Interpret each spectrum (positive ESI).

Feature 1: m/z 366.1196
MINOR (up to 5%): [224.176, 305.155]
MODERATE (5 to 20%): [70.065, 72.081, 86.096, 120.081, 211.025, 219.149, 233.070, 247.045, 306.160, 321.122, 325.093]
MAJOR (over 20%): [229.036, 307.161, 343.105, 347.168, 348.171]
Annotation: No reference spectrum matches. No formula scored well. By mass alone: 120.081 C8H10N+, 86.096 C5H12N+, 72.081 C4H10N+, 70.065 C4H8N+. RT = 1.7 min

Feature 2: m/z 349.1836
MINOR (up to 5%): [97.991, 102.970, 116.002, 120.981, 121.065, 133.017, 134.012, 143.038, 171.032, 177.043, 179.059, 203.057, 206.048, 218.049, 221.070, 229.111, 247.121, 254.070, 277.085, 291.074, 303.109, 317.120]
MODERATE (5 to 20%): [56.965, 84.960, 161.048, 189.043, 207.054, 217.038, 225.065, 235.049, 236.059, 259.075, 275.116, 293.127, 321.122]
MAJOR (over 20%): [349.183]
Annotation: Probably not a sample metabolite as such: calcium adduct ion, CaC14H33N2O3S+. RT = 1.6 min

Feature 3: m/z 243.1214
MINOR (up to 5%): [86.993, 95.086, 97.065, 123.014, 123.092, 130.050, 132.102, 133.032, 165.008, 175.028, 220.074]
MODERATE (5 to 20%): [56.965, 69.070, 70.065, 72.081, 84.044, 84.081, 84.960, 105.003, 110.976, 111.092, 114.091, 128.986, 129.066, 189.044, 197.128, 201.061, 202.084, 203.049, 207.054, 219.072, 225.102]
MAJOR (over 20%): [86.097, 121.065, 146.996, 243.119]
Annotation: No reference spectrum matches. No formula scored well. By mass alone: 132.102 C6H14NO2+, 123.092 C7H11N2+, 121.065 C8H9O+, 114.091 C6H12NO+, 111.092 C6H11N2+, 97.065 C6H9O+, 95.086 C7H11+, 86.097 C5H12N+, 84.081 C5H10N+, 84.044 C4H6NO+, 72.081 C4H10N+, 70.065 C4H8N+, 69.070 C5H9+. RT = 1.7 min

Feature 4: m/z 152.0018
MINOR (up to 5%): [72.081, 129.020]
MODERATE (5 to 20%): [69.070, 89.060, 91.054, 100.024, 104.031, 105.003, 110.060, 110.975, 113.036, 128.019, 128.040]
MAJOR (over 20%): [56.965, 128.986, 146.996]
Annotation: Likely metal adduct ion. RT = 1.6 min

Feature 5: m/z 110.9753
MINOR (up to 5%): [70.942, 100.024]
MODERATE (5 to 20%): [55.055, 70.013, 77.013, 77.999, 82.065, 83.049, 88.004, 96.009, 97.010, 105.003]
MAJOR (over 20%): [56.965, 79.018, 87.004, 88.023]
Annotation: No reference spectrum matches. No formula scored well. RT = 1.6 min

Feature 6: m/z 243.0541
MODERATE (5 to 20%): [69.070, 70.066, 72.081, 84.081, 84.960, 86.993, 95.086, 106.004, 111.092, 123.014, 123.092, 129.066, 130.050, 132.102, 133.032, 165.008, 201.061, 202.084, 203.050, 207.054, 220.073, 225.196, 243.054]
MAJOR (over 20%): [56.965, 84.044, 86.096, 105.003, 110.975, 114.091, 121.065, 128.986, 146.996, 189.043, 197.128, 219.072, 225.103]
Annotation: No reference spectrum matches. No formula scored well. Neutral losses: C6H6 to 165.008. By mass alone: 130.050 C5H8NO3+, 129.066 C5H9N2O2+, 123.092 C7H11N2+, 121.065 C8H9O+, 111.092 C6H11N2+, 95.086 C7H11+, 84.081 C5H10N+, 84.044 C4H6NO+, 72.081 C4H10N+, 70.066 C4H8N+, 69.070 C5H9+. RT = 1.7 min

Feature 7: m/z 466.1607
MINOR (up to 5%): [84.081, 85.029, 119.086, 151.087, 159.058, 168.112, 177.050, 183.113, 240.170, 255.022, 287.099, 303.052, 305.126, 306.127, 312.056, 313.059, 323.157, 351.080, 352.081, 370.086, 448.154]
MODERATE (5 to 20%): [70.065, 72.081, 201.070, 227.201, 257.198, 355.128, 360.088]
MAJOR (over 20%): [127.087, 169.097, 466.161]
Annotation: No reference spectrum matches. Formula candidates: C19H29N3NaO7S+ (89% of fragment height). By mass alone: 169.097 C8H13N2O2+, 127.087 C6H11N2O+, 85.029 C4H5O2+, 84.081 C5H10N+, 72.081 C4H10N+, 70.065 C4H8N+. RT = 1.6 min

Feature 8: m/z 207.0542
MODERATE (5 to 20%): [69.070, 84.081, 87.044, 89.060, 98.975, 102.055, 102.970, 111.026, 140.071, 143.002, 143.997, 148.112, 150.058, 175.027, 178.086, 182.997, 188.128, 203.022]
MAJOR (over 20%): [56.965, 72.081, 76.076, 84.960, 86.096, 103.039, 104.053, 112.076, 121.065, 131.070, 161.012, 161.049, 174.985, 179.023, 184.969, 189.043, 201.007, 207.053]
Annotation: Probably not a sample metabolite as such: calcium adduct ion, CaC6H15O5+. RT = 1.6 min

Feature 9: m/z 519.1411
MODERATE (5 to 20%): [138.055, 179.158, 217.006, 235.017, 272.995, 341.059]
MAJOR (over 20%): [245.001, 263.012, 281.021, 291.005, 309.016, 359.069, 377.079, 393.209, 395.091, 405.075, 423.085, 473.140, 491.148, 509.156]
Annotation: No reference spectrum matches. No formula scored well. Neutral losses: CO to 491.148. By mass alone: 138.055 C7H8NO2+. RT = 1.7 min

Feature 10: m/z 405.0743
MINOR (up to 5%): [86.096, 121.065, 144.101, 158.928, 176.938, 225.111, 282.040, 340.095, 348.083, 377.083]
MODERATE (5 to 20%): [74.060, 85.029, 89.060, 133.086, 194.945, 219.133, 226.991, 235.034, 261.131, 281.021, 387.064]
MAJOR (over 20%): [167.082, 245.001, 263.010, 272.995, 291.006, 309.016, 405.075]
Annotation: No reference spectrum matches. No formula scored well. Neutral losses: H2O to 387.064. By mass alone: 167.082 C8H11N2O2+, 89.060 C4H9O2+, 85.029 C4H5O2+, 74.060 C3H8NO+. RT = 1.6 min

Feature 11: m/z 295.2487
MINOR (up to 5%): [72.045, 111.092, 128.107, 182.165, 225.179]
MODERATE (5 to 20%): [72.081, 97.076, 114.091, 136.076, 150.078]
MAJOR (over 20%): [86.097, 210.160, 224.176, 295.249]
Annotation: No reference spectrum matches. Formula candidates: C16H31N4O+ (83% of fragment height). By mass alone: 136.076 C8H10NO+, 128.107 C7H14NO+, 114.091 C6H12NO+, 111.092 C6H11N2+, 97.076 C5H9N2+, 86.097 C5H12N+, 72.081 C4H10N+. RT = 1.7 min

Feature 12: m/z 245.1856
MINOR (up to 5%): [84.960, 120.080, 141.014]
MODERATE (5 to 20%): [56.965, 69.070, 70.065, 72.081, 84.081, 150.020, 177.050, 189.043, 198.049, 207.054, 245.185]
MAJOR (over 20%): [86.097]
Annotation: Likely formula C12H24N2O3 ([M+H]+, ion C12H25N2O3+). RT = 1.7 min.
Peaks: 69.070 = C5H9+; 70.065 = C4H8N+; 72.081 = C4H10N+; 84.081 = C5H10N+; 86.097 = C5H12N+; 120.080 = C8H10N+; 245.185 = C12H25N2O3+ (precursor)

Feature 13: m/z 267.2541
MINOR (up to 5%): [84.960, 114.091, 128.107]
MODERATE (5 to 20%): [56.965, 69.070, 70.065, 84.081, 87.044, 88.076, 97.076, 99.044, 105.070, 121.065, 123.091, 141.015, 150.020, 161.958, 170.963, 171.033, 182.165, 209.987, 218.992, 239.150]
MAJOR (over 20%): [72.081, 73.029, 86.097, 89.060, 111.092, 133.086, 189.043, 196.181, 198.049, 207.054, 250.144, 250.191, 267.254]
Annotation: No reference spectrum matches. No formula scored well. By mass alone: 123.091 C7H11N2+, 111.092 C6H11N2+, 97.076 C5H9N2+, 86.097 C5H12N+, 84.081 C5H10N+, 72.081 C4H10N+, 70.065 C4H8N+. RT = 1.7 min

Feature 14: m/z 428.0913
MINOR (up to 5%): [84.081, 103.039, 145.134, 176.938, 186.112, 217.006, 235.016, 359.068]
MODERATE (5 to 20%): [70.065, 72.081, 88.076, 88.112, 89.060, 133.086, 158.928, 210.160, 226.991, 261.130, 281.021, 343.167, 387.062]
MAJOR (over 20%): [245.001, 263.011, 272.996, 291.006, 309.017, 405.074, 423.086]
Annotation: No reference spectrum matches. No formula scored well. By mass alone: 89.060 C4H9O2+, 88.112 C5H14N+, 88.076 C4H10NO+, 72.081 C4H10N+, 70.065 C4H8N+. RT = 1.7 min

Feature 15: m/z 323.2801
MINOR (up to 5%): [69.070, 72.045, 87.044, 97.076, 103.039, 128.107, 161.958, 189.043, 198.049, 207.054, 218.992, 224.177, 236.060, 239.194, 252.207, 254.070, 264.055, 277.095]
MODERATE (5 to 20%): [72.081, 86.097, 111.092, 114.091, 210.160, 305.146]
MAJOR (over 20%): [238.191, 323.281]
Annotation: Best ion formula, uncertain: C18H35N4O+. RT = 1.6 min.
Peaks: 69.070 = C5H9+; 72.045 = C3H6NO+; 72.081 = C4H10N+; 86.097 = C5H12N+; 97.076 = C5H9N2+; 111.092 = C6H11N2+; 114.091 = C6H12NO+; 128.107 = C7H14NO+; 210.160 = C11H20N3O+; 238.191 = C13H24N3O+; 252.207 = C14H26N3O+; 323.281 = C18H35N4O+ (precursor)

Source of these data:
Organism or sample type: Homo sapiens
Instrument: Q Exactive
Study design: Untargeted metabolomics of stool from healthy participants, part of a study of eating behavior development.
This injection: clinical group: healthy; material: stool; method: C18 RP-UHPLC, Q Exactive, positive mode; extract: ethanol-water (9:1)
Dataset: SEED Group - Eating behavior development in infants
